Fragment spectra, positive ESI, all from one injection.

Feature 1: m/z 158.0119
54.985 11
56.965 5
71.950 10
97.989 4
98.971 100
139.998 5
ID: Likely inorganic or metal-containing ion. tR 0.1 min.

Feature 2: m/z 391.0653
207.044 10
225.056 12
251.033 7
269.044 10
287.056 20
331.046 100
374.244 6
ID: Tentative formulas, best first: C12H16N4O9P+ 0.14. Mass differences fit C2H4O2 to 331.046. tR 0.5 min.

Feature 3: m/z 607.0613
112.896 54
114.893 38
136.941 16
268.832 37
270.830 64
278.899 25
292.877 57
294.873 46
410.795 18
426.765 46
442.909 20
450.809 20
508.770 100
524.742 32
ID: Likely inorganic or metal-containing ion. tR 0.4 min.

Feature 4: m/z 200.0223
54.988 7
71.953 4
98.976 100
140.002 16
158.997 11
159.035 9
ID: Reads as calcium adduct ion (CaC6H10NO4+). tR 0.1 min.

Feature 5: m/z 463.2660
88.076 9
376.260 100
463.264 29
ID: Composition C21H44KO8+; not identified further. This ion alone may not settle the call. tR 0.6 min.

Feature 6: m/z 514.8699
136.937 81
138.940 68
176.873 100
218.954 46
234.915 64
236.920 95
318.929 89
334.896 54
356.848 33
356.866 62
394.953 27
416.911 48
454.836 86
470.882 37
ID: Likely inorganic or metal-containing ion. A better scan would help confirm this. tR 0.5 min.

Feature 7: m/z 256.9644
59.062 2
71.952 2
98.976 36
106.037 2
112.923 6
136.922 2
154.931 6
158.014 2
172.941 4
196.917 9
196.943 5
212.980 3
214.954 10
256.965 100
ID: Likely inorganic or metal-containing ion. tR 0.1 min.

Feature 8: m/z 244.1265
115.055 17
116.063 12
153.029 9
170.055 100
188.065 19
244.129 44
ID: Mass differences fit C4H8 to 188.065. tR 0.5 min.

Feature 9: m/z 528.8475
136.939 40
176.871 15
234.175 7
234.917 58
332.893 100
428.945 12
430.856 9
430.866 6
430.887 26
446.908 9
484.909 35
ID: Likely inorganic or metal-containing ion. tR 0.5 min.

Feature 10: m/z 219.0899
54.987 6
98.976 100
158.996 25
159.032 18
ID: Likely metal adduct ion. tR 0.1 min.

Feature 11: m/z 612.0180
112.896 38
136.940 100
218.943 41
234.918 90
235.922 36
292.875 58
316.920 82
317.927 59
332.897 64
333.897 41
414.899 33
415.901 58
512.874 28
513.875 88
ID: Likely inorganic or metal-containing ion. tR 0.4 min.

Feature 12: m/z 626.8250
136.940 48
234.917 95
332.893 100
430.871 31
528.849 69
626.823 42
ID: Likely inorganic or metal-containing ion. tR 0.4 min.

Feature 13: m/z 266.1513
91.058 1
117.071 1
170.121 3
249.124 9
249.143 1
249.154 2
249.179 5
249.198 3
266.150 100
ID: Mass differences fit NH3 to 249.124. Fragments with one fitting formula: 117.071 C9H9+. tR 0.5 min.

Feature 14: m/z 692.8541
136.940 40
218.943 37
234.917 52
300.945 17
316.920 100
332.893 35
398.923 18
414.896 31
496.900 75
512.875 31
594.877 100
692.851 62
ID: Likely inorganic or metal-containing ion. tR 0.4 min.

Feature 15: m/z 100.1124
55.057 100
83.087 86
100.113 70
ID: Composition C6H14N+; not identified further. tR 0.1 min.

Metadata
Sample origin: Homo sapiens
Clinical group: treatment-resistant depression
Method: QTOF positive mode
Time: baseline before first ECT
Material: blood plasma
Treatment: electroconvulsive therapy
Study: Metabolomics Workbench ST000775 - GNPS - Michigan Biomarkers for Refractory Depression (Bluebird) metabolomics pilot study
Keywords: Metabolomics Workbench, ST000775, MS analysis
